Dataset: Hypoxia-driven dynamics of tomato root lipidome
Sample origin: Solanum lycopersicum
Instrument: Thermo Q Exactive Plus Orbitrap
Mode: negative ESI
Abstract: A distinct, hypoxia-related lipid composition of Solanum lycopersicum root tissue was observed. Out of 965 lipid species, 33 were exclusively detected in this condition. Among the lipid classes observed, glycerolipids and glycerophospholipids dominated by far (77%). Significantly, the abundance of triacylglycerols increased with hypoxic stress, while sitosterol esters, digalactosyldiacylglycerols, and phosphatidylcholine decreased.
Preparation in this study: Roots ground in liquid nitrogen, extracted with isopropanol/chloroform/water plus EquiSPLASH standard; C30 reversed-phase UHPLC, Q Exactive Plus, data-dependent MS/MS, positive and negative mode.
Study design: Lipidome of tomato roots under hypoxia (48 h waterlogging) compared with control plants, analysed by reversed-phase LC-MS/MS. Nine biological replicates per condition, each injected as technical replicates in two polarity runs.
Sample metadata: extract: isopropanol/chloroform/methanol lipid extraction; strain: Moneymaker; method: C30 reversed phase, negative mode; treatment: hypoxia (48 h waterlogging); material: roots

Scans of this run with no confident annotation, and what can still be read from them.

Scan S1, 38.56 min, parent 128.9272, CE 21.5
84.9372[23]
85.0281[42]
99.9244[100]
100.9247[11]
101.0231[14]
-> Reads as inorganic or metal-containing ion. A better scan would help confirm this. The spectrum may be mixed.

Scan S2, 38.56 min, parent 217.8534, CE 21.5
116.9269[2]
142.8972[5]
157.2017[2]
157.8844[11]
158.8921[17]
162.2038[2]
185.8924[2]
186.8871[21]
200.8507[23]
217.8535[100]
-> Reads as inorganic or metal-containing ion.

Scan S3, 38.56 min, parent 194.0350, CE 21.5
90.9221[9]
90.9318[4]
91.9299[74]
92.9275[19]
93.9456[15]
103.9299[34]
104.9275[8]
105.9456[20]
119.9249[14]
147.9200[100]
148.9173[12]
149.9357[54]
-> Reads as inorganic or metal-containing ion. The spectrum may be mixed.

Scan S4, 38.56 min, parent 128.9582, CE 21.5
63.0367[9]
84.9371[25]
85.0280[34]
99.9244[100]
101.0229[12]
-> Reads as inorganic or metal-containing ion. A better scan would help confirm this. The spectrum may be mixed.

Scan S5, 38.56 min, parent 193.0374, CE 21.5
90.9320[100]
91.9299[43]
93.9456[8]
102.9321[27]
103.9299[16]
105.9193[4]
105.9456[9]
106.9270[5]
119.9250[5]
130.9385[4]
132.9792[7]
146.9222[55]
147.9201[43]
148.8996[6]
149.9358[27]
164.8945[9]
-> Reads as inorganic or metal-containing ion. The spectrum may be mixed.

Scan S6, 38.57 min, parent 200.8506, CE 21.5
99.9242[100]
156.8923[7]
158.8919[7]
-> Reads as inorganic or metal-containing ion. A better scan would help confirm this. The spectrum may be mixed.

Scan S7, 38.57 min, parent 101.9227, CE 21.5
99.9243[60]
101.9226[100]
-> Reads as inorganic or metal-containing ion. A better scan would help confirm this. The spectrum may be mixed.

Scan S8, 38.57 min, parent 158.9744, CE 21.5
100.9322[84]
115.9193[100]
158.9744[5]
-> Reads as inorganic or metal-containing ion.
